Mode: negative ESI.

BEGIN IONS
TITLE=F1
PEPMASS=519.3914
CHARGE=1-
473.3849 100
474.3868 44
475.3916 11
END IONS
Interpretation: Tentative composition C28H55O8-. RT = 586 s.
Assigned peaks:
  473.3849 = C27H53O6- (CH2O2 lost)

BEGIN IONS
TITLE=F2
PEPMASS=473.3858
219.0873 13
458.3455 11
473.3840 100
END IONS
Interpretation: Tentative composition C27H53O6-. Another ion of the same compound would help confirm this. RT = 586 s.
Assigned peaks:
  219.0873 = C9H15O6-
  473.3840 = C27H53O6- (precursor)

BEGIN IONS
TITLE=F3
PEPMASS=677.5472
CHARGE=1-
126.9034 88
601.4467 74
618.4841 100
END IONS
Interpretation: Likely inorganic or metal-containing ion. This scan alone may not settle the call. RT = 588 s

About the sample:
MS platform: Bruker timsTOF
This injection: run type: blank
Data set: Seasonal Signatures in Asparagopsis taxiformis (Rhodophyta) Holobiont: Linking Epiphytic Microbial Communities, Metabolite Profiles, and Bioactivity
